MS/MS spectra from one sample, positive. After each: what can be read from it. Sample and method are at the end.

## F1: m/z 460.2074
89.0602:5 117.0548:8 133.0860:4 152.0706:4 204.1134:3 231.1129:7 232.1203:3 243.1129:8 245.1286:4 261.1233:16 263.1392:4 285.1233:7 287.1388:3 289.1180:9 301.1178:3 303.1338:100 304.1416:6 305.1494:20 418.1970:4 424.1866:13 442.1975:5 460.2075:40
Precursor loses 2 H2O to 424.1866. Ranked ion formulas (unconfirmed): C23H30N3O7+ 0.74. The first would be C23H29N3O7 as [M+H]+. Under C23H30N3O7+: main product ions: 442.1975 C23H28N3O6+, 424.1866 C23H26N3O5+, 305.1494 C16H21N2O4+, 303.1338 C16H19N2O4+, 289.1180 C15H17N2O4+, 285.1233 C16H17N2O3+, 263.1392 C14H19N2O3+, 261.1233 C14H17N2O3+, 245.1286 C14H17N2O2+, 243.1129 C14H15N2O2+, 231.1129 C13H15N2O2+, 152.0706 C8H10NO2+, 117.0548 C5H9O3+, 89.0602 C4H9O2+. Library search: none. RT = 4.6 min

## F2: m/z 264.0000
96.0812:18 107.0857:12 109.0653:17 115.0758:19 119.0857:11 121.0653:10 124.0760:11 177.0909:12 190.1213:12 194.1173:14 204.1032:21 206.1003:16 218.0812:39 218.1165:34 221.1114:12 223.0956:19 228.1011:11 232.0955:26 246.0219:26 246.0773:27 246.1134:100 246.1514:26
No confident formula. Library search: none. RT = 4.6 min

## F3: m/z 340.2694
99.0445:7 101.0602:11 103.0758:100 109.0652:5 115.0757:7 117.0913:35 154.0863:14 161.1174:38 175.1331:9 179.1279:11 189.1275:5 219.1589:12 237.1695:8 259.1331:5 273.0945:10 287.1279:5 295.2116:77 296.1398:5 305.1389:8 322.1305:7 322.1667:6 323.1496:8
Best ion formula, uncertain: C16H38NO6+. Confidence 0.53. RT = 4.8 min.
Assigned peaks: m/z 99.0445 C5H7O2+; m/z 101.0602 C5H9O2+; m/z 103.0758 C5H11O2+; m/z 109.0652 C7H9O+; m/z 115.0757 C6H11O2+; m/z 117.0913 C6H13O2+; m/z 154.0863 C8H12NO2+; m/z 161.1174 C8H17O3+; m/z 175.1331 C9H19O3+; m/z 179.1279 C8H19O4+; m/z 237.1695 C11H25O5+; m/z 295.2116 C14H31O6+ (loss of C2H7N)

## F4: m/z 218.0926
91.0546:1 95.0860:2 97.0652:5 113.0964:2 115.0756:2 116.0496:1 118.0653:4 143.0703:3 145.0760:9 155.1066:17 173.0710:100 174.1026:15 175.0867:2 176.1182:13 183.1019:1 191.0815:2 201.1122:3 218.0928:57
Best ion formula, uncertain: C11H12N3O2+. Confidence 0.88. RT = 4.5 min.
Assigned peaks: m/z 97.0652 C6H9O+; m/z 118.0653 C8H8N+; m/z 145.0760 C9H9N2+ (loss of C2H3NO2); m/z 173.0710 C10H9N2O+ (loss of CH3NO); m/z 174.1026 C10H12N3+ (loss of CO2); m/z 218.0928 precursor

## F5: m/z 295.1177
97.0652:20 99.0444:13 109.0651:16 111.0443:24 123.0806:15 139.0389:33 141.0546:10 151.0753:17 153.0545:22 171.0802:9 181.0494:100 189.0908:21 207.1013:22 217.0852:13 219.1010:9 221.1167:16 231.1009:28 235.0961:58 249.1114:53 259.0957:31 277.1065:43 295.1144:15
Likely formula C15H18O6 ([M+H]+, ion C15H19O6+). Confidence 0.89. RT = 4.2 min.
Assigned peaks: m/z 97.0652 C6H9O+; m/z 99.0444 C5H7O2+; m/z 109.0651 C7H9O+; m/z 111.0443 C6H7O2+; m/z 139.0389 C7H7O3+; m/z 141.0546 C7H9O3+; m/z 151.0753 C9H11O2+; m/z 153.0545 C8H9O3+; m/z 171.0802 C12H11O+; m/z 181.0494 C9H9O4+; m/z 189.0908 C12H13O2+; m/z 207.1013 C12H15O3+ (loss of C3H4O3); m/z 217.0852 C13H13O3+ (loss of C2H6O3); m/z 219.1010 C13H15O3+ (loss of C2H4O3); m/z 221.1167 C13H17O3+ (loss of C2H2O3); m/z 231.1009 C14H15O3+ (loss of CH2O2 + H2O); m/z 235.0961 C13H15O4+ (loss of C2H4O2); m/z 277.1065 C15H17O5+ (loss of H2O)

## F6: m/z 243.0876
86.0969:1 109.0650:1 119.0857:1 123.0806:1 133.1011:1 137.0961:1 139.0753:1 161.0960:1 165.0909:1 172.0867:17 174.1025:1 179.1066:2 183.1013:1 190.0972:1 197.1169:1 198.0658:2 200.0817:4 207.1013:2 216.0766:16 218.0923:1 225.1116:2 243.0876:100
Likely lumichrome, Cc1cc2nc3[nH]c(=O)[nH]c(=O)c3nc2cc1C or a close isomer (C12H10N4O2, [M+H]+). Confidence 0.88. RT = 4.7 min.
Assigned peaks: m/z 119.0857 C9H11+; m/z 172.0867 C10H10N3+ (loss of C2HNO2); m/z 198.0658 C11H8N3O+ (loss of CH3NO); m/z 200.0817 C11H10N3O+ (loss of HNCO); m/z 216.0766 C11H10N3O2+ (loss of HCN); m/z 243.0876 precursor

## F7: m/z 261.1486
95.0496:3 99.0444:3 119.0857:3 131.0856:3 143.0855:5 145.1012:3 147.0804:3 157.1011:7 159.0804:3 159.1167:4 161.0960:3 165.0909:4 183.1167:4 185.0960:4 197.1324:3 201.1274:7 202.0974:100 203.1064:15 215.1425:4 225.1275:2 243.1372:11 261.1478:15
The ion is C16H21O3+. RT = 5.1 min

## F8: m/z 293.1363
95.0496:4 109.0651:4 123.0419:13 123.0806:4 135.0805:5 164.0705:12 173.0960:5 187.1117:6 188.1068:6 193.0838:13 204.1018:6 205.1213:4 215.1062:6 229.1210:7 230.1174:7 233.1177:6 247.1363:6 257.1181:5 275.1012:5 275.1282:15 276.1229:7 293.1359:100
Likely formula C14H22O5 ([M+Na]+, ion C14H22NaO5+). This ion alone may not settle the call. Confidence 0.88. RT = 4.9 min.
Assigned peaks: m/z 95.0496 C6H7O+; m/z 109.0651 C7H9O+; m/z 123.0419 C5H8NaO2+; m/z 173.0960 C12H13O+; m/z 187.1117 C13H15O+; m/z 193.0838 C9H14NaO3+; m/z 215.1062 C14H15O2+ (loss of H7NaO3); m/z 229.1210 C13H18NaO2+ (loss of CH2O2 + H2O); m/z 233.1177 C14H17O3+ (loss of H5NaO2); m/z 293.1359 precursor

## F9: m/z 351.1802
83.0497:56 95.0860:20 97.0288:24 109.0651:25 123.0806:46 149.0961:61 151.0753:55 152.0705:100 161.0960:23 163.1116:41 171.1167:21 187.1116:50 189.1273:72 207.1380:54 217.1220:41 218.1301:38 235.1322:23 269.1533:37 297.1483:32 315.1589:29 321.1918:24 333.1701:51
Likely formula C19H26O6 ([M+H]+, ion C19H27O6+). Confidence 0.92. RT = 5.0 min.
Assigned peaks: m/z 83.0497 C5H7O+; m/z 95.0860 C7H11+; m/z 97.0288 C5H5O2+; m/z 109.0651 C7H9O+; m/z 151.0753 C9H11O2+; m/z 161.0960 C11H13O+; m/z 163.1116 C11H15O+; m/z 171.1167 C13H15+; m/z 187.1116 C13H15O+; m/z 189.1273 C13H17O+; m/z 207.1380 C13H19O2+; m/z 217.1220 C14H17O2+; m/z 218.1301 C14H18O2+•; m/z 235.1322 C14H19O3+; m/z 269.1533 C18H21O2+ (loss of CH6O4); m/z 297.1483 C19H21O3+ (loss of 3 H2O); m/z 315.1589 C19H23O4+ (loss of 2 H2O); m/z 333.1701 C19H25O5+ (loss of H2O)

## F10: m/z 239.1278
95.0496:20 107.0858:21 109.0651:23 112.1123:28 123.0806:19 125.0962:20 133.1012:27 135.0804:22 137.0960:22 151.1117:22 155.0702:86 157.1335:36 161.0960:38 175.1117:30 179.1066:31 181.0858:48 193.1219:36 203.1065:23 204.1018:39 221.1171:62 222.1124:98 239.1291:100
Likely formula C13H18O4 ([M+H]+, ion C13H19O4+). Confidence 0.72. RT = 5.1 min.
Assigned peaks: m/z 95.0496 C6H7O+; m/z 107.0858 C8H11+; m/z 109.0651 C7H9O+; m/z 125.0962 C8H13O+; m/z 137.0960 C9H13O+; m/z 151.1117 C10H15O+ (loss of C3H4O3); m/z 155.0702 C8H11O3+ (loss of C5H8O); m/z 161.0960 C11H13O+ (loss of C2H6O3); m/z 175.1117 C12H15O+ (loss of CH2O2 + H2O); m/z 179.1066 C11H15O2+ (loss of C2H4O2); m/z 181.0858 C10H13O3+ (loss of C3H6O); m/z 193.1219 C12H17O2+ (loss of CH2O2); m/z 203.1065 C13H15O2+ (loss of 2 H2O); m/z 221.1171 C13H17O3+ (loss of H2O); m/z 239.1291 precursor

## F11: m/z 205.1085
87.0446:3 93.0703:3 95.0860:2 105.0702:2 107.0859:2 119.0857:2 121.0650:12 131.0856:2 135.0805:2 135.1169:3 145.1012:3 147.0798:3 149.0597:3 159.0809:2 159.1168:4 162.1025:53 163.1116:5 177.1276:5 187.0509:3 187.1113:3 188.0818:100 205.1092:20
Likely formula C10H12N4O ([M+H]+, ion C10H13N4O+). Likely class: Benzimidazoles. Confidence 0.89. RT = 4.4 min.
Assigned peaks: m/z 121.0650 C8H9O+ (loss of C2H4N4); m/z 162.1025 C9H12N3+ (loss of HNCO); m/z 188.0818 C10H10N3O+ (loss of NH3); m/z 205.1092 precursor

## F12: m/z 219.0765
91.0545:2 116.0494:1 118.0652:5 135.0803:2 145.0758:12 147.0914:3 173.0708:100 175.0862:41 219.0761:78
Likely formula C11H10N2O3 ([M+H]+, ion C11H11N2O3+). Confidence 0.88. RT = 5.0 min.
Assigned peaks: m/z 118.0652 C8H8N+; m/z 145.0758 C9H9N2+ (loss of C2H2O3); m/z 173.0708 C10H9N2O+ (loss of CH2O2); m/z 175.0862 C10H11N2O+ (loss of CO2); m/z 219.0761 precursor

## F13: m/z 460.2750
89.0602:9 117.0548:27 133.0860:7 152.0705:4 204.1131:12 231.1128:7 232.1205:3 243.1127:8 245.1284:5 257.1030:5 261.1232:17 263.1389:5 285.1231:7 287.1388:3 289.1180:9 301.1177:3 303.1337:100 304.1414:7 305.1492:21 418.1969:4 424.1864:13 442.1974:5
The ion is C19H42NO11+. A better scan would help confirm this. Much of the strong signal is not assigned to this ion. RT = 4.6 min

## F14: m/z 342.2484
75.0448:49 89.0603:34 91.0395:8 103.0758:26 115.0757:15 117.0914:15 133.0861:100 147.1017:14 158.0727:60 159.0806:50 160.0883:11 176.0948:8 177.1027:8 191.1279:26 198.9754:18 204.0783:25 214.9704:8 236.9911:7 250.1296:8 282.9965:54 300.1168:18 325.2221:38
Likely formula C15H32O7 ([M+NH4]+, ion C15H36NO7+). Likely class: Organooxygen compounds. A better scan would help confirm this. Confidence 0.87. RT = 4.6 min.
Assigned peaks: m/z 75.0448 C3H7O2+; m/z 89.0603 C4H9O2+; m/z 91.0395 C3H7O3+; m/z 103.0758 C5H11O2+; m/z 115.0757 C6H11O2+; m/z 117.0914 C6H13O2+; m/z 147.1017 C7H15O3+; m/z 159.0806 C11H11O+; m/z 160.0883 C11H12O+•; m/z 325.2221 C15H33O7+ (loss of NH3)

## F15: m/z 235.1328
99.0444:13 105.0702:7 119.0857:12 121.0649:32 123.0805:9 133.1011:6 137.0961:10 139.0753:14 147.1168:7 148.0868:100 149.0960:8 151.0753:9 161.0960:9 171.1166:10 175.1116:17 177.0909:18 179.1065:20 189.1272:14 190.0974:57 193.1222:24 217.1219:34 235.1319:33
Likely formula C14H18O3 ([M+H]+, ion C14H19O3+). Confidence 0.79. RT = 4.9 min.
Assigned peaks: m/z 99.0444 C5H7O2+; m/z 105.0702 C8H9+; m/z 119.0857 C9H11+; m/z 121.0649 C8H9O+; m/z 137.0961 C9H13O+ (loss of C5H6O2); m/z 139.0753 C8H11O2+ (loss of C6H8O); m/z 147.1168 C11H15+ (loss of C3H4O3); m/z 151.0753 C9H11O2+ (loss of C5H8O); m/z 161.0960 C11H13O+ (loss of C3H6O2); m/z 171.1166 C13H15+ (loss of CH2O2 + H2O); m/z 175.1116 C12H15O+ (loss of C2H4O2); m/z 177.0909 C11H13O2+ (loss of C3H6O); m/z 179.1065 C11H15O2+ (loss of C3H4O); m/z 189.1272 C13H17O+ (loss of CH2O2); m/z 193.1222 C12H17O2+ (loss of C2H2O); m/z 217.1219 C14H17O2+ (loss of H2O); m/z 235.1319 precursor

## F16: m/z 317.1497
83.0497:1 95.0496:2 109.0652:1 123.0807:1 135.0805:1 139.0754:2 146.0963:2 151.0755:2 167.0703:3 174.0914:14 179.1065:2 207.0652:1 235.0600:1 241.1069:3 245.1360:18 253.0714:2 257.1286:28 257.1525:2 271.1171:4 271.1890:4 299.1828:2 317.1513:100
Best ion formula, uncertain: C17H21N2O4+. This ion alone may not settle the call. Confidence 0.69. RT = 4.2 min.
Assigned peaks: m/z 83.0497 C5H7O+; m/z 95.0496 C6H7O+; m/z 109.0652 C7H9O+; m/z 139.0754 C8H11O2+; m/z 146.0963 C10H12N+; m/z 151.0755 C9H11O2+; m/z 167.0703 C9H11O3+; m/z 174.0914 C11H12NO+; m/z 179.1065 C11H15O2+; m/z 207.0652 C11H11O4+; m/z 257.1286 C15H17N2O2+ (loss of C2H4O2); m/z 317.1513 precursor

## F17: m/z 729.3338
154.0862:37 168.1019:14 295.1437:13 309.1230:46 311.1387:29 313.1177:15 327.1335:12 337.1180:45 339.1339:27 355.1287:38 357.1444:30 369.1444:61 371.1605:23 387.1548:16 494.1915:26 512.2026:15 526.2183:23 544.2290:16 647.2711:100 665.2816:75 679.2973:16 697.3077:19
Precursor loses CH4O to 697.3077. By mass alone: 154.0862 C8H12NO2+. No confident formula. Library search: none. RT = 4.6 min

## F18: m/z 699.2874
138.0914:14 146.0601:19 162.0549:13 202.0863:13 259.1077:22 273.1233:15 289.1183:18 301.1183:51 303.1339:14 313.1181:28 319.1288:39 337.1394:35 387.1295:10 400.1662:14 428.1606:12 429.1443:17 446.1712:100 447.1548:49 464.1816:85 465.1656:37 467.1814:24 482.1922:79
By mass alone: 138.0914 C8H12NO+. Ranked ion formulas (unconfirmed): C34H43N4O12+ 0.12. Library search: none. RT = 4.3 min

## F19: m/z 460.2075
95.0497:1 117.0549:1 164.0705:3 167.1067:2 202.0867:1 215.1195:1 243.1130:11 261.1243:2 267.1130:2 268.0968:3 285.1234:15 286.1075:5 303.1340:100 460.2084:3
Ranked ion formulas (unconfirmed): C23H30N3O7+ 0.74. The first would be C23H29N3O7 as [M+H]+. Under C23H30N3O7+: assigned ions: 303.1340 C16H19N2O4+, 286.1075 C16H16NO4+, 285.1234 C16H17N2O3+, 243.1130 C14H15N2O2+. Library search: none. RT = 4.3 min

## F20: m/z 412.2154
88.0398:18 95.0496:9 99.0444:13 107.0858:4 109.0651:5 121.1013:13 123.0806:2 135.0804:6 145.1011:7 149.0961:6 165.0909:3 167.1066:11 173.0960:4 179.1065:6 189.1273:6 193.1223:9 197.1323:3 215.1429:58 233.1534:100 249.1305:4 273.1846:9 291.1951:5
Likely formula C21H33NO5S ([M+H]+, ion C21H34NO5S+). Confidence 0.86. RT = 5.1 min.
Assigned peaks: m/z 88.0398 C3H6NO2+; m/z 95.0496 C6H7O+; m/z 99.0444 C5H7O2+; m/z 107.0858 C8H11+; m/z 109.0651 C7H9O+; m/z 167.1066 C10H15O2+; m/z 173.0960 C12H13O+; m/z 179.1065 C11H15O2+; m/z 189.1273 C13H17O+; m/z 193.1223 C12H17O2+; m/z 215.1429 C15H19O+; m/z 233.1534 C15H21O2+; m/z 249.1305 C15H21OS+; m/z 273.1846 C18H25O2+; m/z 291.1951 C18H27O3+

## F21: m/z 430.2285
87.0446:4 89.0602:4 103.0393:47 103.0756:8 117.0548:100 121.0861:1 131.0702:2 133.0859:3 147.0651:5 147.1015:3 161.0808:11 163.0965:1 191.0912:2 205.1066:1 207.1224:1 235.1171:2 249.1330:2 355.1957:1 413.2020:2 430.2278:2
Likely COC(=O)COCCOCCOCCOCCOCCOCCOCC(=O)O (C17H32O11, [M+NH4]+). Likely class: Carboxylic acids and derivatives. Confidence 0.74. RT = 4.5 min.
Possible structures for C17H32O11 [M+NH4]+ (probability): COC(=O)COCCOCCOCCOCCOCCOCCOCC(=O)O, p=0.74; something else, p=0.26
Assigned peaks: m/z 87.0446 C4H7O2+; m/z 103.0393 C4H7O3+; m/z 103.0756 C5H11O2+; m/z 117.0548 C5H9O3+; m/z 147.0651 C6H11O4+; m/z 161.0808 C7H13O4+; m/z 430.2278 precursor

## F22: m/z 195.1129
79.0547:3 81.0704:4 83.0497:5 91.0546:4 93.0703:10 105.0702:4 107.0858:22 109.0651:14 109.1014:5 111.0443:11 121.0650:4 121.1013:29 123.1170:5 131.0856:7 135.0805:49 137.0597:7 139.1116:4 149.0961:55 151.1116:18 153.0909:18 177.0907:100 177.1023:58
The ion is C10H15N2O2+. Confidence 1.00. RT = 5.2 min.
Assigned peaks: m/z 81.0704 C6H9+; m/z 83.0497 C5H7O+; m/z 91.0546 C7H7+; m/z 93.0703 C7H9+; m/z 105.0702 C8H9+ (loss of C2H6N2O2); m/z 107.0858 C8H11+ (loss of C2H4N2O2); m/z 109.0651 C7H9O+ (loss of C3H6N2O); m/z 109.1014 C8H13+ (loss of C2H2N2O2); m/z 111.0443 C6H7O2+ (loss of C4H8N2); m/z 121.0650 C8H9O+ (loss of C2H6N2O); m/z 123.1170 C9H15+ (loss of CN2O2); m/z 137.0597 C8H9O2+ (loss of C2H6N2); m/z 139.1116 C9H15O+ (loss of CN2O); m/z 153.0909 C9H13O2+ (loss of CH2N2); m/z 177.1023 C10H13N2O+ (loss of H2O)

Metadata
Organism listed for the study: Bacillariophyta
Acquired on: Q Exactive
Preparation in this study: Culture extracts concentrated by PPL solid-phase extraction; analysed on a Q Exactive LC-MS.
Sample metadata: extract: PPL solid-phase extraction
Data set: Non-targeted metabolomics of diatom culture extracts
Keywords: Diatom, Exometabolome, Environmental Metabolomics
MassIVE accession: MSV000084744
